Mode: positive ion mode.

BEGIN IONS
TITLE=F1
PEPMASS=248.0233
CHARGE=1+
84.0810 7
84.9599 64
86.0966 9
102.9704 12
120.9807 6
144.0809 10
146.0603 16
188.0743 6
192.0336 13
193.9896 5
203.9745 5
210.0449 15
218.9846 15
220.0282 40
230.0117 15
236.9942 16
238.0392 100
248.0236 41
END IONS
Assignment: Reads as calcium adduct ion (CaC10H10NO4+). Retention 127 s.

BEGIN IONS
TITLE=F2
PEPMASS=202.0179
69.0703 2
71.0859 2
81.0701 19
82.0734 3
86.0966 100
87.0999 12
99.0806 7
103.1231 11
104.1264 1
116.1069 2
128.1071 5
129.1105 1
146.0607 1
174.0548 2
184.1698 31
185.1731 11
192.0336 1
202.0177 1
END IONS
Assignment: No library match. Formula: undetermined. Retention 127 s.

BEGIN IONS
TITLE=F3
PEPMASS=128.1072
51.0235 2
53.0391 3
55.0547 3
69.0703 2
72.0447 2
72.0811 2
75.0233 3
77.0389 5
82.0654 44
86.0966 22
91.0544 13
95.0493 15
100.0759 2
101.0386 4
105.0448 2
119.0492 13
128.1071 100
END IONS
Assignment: Best ion formula, uncertain: C7H14NO+. Retention 128 s.
Peak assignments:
  128.1071: C7H14NO+ precursor
  100.0759: C5H10NO+ (C2H4 lost)
  86.0966: C5H12N+ (C2H2O lost)
  82.0654: C5H8N+ (C2H6O lost)
  72.0811: C4H10N+ (C3H4O lost)
  72.0447: C3H6NO+ (C4H8 lost)
  55.0547: C4H7+ (C3H7NO lost)
  53.0391: C4H5+ (C3H9NO lost)
  51.0235: C4H3+ (C3H11NO lost)

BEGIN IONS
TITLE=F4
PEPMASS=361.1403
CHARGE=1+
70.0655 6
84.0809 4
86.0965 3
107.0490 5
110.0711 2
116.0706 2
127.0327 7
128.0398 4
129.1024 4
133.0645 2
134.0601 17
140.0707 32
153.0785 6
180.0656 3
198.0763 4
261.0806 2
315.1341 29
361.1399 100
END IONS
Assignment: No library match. Ranked ion formulas (unconfirmed): C18H21N2O6+ (score 0.70, explains 83%). If right, neutral C18H20N2O6, [M+H]+. Under C18H21N2O6+: fragments: 315.1341 C17H19N2O4+, 198.0763 C9H12NO4+, 180.0656 C9H10NO3+, 140.0707 C7H10NO2+, 134.0601 C8H8NO+, 133.0645 C9H9O+, 129.1024 C6H13N2O+, 116.0706 C5H10NO2+, 107.0490 C7H7O+, 86.0965 C5H12N+, 84.0809 C5H10N+, 70.0655 C4H8N+. Losses from the precursor: CH2O2 to 315.1341. Retention 129 s.

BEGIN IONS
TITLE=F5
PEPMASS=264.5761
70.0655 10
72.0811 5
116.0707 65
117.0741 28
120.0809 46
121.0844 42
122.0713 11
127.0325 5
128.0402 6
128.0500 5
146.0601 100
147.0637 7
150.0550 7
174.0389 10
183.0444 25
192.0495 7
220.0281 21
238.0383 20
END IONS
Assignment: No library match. Formula: undetermined. Retention 129 s.

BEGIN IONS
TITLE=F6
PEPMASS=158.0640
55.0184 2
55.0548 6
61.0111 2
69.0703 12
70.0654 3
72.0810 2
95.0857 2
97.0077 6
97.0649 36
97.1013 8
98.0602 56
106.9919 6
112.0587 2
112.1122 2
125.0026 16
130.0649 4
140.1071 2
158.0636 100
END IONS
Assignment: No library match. Ranked ion formulas (unconfirmed): C7H12NOS+ (score 0.45, explains 50%). Fragments with one fitting formula: 98.0602 C5H8NO+, 97.0649 C6H9O+, 70.0654 C4H8N+, 69.0703 C5H9+. Retention 129 s.

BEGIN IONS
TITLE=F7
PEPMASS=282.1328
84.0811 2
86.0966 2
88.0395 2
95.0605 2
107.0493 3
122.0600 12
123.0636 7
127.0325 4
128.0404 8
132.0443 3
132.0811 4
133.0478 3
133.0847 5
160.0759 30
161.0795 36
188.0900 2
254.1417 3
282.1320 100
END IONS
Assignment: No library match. Formula: undetermined. Fragments with one fitting formula: 132.0811 C9H10N+, 122.0600 C7H8NO+, 107.0493 C7H7O+, 95.0605 C5H7N2+, 88.0395 C3H6NO2+, 86.0966 C5H12N+, 84.0811 C5H10N+. Retention 132 s.

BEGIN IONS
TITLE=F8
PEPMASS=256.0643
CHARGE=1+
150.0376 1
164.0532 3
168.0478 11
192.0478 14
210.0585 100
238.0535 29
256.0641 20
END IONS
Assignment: Ion C11H14NO4S+, likely [M+H]+ of C11H13NO4S; structure open. Retention 133 s.
Peak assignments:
  256.0641: C11H14NO4S+ precursor
  238.0535: C11H12NO3S+ (H2O lost)
  210.0585: C10H12NO2S+ (CH2O2 lost)
  192.0478: C10H10NOS+ (CH2O2 + H2O lost)
  168.0478: C8H10NOS+ (C3H4O3 lost)

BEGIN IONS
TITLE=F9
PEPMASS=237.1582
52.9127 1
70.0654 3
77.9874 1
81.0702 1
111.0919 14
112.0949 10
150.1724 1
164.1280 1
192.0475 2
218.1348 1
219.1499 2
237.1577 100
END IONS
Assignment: Ion C11H22N2NaO2+, likely [M+Na]+ of C11H22N2O2; structure open. This ion alone may not settle the call. Retention 135 s.
Peak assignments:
  237.1577: C11H22N2NaO2+ precursor
  111.0919: C6H11N2+
  81.0702: C6H9+
  70.0654: C4H8N+

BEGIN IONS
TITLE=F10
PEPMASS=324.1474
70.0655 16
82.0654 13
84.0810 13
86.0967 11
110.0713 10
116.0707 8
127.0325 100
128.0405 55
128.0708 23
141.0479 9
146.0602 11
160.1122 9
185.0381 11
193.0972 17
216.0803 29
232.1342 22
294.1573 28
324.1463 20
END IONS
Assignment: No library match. Formula: undetermined. Fragments with one fitting formula: 160.1122 C11H14N+, 128.0708 C6H10NO2+, 116.0707 C5H10NO2+, 110.0713 C5H8N3+, 86.0967 C5H12N+, 84.0810 C5H10N+, 82.0654 C5H8N+, 70.0655 C4H8N+. Possible markers: 70.0655 (proline immonium). Retention 136 s.

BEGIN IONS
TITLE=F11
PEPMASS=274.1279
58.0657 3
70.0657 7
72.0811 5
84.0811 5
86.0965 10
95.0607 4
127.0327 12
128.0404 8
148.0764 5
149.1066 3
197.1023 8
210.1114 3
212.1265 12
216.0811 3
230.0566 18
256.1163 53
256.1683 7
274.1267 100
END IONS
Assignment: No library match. Formula: undetermined. Losses from the precursor: H2O to 256.1163. Fragments with one fitting formula: 95.0607 C5H7N2+, 86.0965 C5H12N+, 84.0811 C5H10N+, 72.0811 C4H10N+, 70.0657 C4H8N+, 58.0657 C3H8N+. Possible markers: 86.0965 (leucine or isoleucine immonium). Retention 137 s.

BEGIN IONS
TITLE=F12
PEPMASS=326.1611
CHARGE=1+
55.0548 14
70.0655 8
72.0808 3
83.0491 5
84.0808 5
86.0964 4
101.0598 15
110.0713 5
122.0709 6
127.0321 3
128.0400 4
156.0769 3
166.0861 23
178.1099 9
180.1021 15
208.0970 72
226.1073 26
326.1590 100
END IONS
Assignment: Best ion formula, uncertain: C16H24NO6+. Retention 137 s.
Peak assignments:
  326.1590: C16H24NO6+ precursor
  226.1073: C11H16NO4+
  208.0970: C11H14NO3+
  180.1021: C10H14NO2+
  166.0861: C9H12NO2+
  101.0598: C5H9O2+
  86.0964: C5H12N+
  84.0808: C5H10N+
  83.0491: C5H7O+
  72.0808: C4H10N+
  70.0655: C4H8N+
  55.0548: C4H7+

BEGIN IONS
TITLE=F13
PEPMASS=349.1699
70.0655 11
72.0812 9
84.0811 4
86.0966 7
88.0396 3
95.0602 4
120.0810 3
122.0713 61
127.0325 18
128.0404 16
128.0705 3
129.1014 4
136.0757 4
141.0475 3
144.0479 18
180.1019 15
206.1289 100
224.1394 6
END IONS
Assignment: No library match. Formula: undetermined. Fragments with one fitting formula: 122.0713 C6H8N3+, 86.0966 C5H12N+, 72.0812 C4H10N+, 70.0655 C4H8N+. Retention 138 s.

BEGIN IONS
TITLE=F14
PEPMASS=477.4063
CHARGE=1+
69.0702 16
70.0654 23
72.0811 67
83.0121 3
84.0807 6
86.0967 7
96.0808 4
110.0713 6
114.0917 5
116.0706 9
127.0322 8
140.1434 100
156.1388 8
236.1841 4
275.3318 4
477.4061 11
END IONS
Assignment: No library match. Ranked ion formulas (unconfirmed): C29H53N2O3+ (score 0.50, explains 80%). Fragments with one fitting formula: 156.1388 C9H18NO+, 140.1434 C9H18N+, 116.0706 C5H10NO2+, 114.0917 C6H12NO+, 110.0713 C5H8N3+, 86.0967 C5H12N+, 84.0807 C5H10N+, 72.0811 C4H10N+, 70.0654 C4H8N+, 69.0702 C5H9+. Possible markers: 70.0654 (proline immonium). Retention 138 s.

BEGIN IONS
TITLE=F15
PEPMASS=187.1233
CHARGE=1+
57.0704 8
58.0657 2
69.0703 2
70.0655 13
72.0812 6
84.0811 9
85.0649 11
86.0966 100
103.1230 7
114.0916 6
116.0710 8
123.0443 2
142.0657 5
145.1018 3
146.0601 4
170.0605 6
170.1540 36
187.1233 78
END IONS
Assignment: Best ion formula, uncertain: C12H15N2+. Retention 138 s.

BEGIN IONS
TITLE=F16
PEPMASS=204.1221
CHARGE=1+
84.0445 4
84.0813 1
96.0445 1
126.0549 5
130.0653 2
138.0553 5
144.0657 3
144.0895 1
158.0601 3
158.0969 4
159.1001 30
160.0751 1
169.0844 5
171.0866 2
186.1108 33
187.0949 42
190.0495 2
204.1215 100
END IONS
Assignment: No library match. Formula: undetermined. Losses from the precursor: NH3 to 187.0949, H2O to 186.1108, H2O + NH3 to 169.0844, CH3NO to 159.1001. Fragments with one fitting formula: 144.0657 C6H10NO3+, 84.0445 C4H6NO+. Retention 140 s.

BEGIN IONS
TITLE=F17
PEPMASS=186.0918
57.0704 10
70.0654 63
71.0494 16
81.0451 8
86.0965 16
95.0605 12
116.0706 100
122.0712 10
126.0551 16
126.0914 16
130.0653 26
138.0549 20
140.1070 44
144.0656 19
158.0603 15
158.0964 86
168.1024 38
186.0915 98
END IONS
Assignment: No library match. Formula: undetermined. Losses from the precursor: CO to 158.0964, C2H4 to 158.0603. Fragments with one fitting formula: 158.0964 C11H12N+, 130.0653 C9H8N+. Possible markers: 130.0653 (indole methylene). Retention 140 s.

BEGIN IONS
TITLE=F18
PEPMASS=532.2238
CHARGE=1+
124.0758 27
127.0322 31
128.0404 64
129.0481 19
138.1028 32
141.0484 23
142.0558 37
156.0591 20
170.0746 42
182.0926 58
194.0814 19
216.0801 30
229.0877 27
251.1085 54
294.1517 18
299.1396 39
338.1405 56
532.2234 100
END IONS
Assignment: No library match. Formula: undetermined. Fragments with one fitting formula: 138.1028 C7H12N3+, 124.0758 C7H10NO+. Retention 141 s.

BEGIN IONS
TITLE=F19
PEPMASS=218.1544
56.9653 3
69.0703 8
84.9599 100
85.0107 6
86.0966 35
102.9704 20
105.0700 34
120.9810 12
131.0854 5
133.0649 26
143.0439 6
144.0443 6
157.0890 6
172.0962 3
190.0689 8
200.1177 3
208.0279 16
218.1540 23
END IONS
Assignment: Best ion formula, uncertain: C14H20NO+. This ion alone may not settle the call. Retention 143 s.

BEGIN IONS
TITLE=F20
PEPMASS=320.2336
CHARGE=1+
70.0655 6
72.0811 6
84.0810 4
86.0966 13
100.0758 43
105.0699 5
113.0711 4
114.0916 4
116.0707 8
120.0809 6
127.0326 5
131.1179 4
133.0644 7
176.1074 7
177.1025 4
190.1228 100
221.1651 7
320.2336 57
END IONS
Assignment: Best ion formula, uncertain: C18H30N3O2+. Retention 144 s.
Peak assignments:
  320.2336: C18H30N3O2+ precursor
  221.1651: C13H21N2O+ (C5H9NO lost)
  190.1228: C12H16NO+
  176.1074: C11H14NO+
  133.0644: C9H9O+
  120.0809: C8H10N+
  116.0707: C5H10NO2+
  113.0711: C5H9N2O+
  105.0699: C8H9+
  100.0758: C5H10NO+
  86.0966: C5H12N+
  72.0811: C4H10N+
  70.0655: C4H8N+

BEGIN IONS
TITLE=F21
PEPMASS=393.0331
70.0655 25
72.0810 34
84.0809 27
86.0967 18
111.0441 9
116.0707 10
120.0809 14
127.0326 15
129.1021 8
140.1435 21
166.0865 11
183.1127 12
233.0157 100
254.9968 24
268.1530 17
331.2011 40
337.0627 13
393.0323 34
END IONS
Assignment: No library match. Formula: undetermined. Fragments with one fitting formula: 166.0865 C9H12NO2+, 140.1435 C9H18N+, 129.1021 C6H13N2O+, 120.0809 C8H10N+, 116.0707 C5H10NO2+, 111.0441 C6H7O2+, 86.0967 C5H12N+, 84.0809 C5H10N+, 72.0810 C4H10N+, 70.0655 C4H8N+. Possible markers: 86.0967 (leucine or isoleucine immonium), 84.0809 (lysine or pipecolate immonium), 70.0655 (proline immonium). Retention 144 s.

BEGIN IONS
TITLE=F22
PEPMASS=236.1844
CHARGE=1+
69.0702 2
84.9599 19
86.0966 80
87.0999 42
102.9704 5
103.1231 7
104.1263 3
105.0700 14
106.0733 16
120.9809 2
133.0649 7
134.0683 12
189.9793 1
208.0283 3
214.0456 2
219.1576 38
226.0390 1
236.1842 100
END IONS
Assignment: Composition C14H23N2O+; not identified further. The selected precursor is its M+1 isotope peak. Retention 145 s.

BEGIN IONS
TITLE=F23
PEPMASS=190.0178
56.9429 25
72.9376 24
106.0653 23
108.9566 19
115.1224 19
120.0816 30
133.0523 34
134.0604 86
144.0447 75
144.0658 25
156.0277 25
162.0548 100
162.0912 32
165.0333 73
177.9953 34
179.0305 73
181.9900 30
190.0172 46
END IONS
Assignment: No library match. Formula: undetermined. Retention 149 s.

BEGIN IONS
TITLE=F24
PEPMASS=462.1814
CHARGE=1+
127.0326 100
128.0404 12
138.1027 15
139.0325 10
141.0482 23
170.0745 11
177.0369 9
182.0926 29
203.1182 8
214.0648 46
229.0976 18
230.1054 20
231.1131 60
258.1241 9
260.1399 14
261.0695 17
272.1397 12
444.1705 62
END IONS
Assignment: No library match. Ranked ion formulas (unconfirmed): C21H28N5O5S+ (score 0.26, explains 100%). Losses from the precursor: H2O to 444.1705. Fragments with one fitting formula: 138.1027 C7H12N3+. Retention 149 s.

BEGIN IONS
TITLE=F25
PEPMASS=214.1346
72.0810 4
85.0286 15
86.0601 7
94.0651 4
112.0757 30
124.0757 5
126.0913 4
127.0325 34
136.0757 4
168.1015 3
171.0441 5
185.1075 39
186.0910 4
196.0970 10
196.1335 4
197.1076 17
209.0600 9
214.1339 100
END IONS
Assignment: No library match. Formula: undetermined. Losses from the precursor: NH3 to 197.1076. Fragments with one fitting formula: 94.0651 C6H8N+, 72.0810 C4H10N+. Retention 153 s.

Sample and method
Source given for the study: environmental samples
Instrument: Q Exactive
Method: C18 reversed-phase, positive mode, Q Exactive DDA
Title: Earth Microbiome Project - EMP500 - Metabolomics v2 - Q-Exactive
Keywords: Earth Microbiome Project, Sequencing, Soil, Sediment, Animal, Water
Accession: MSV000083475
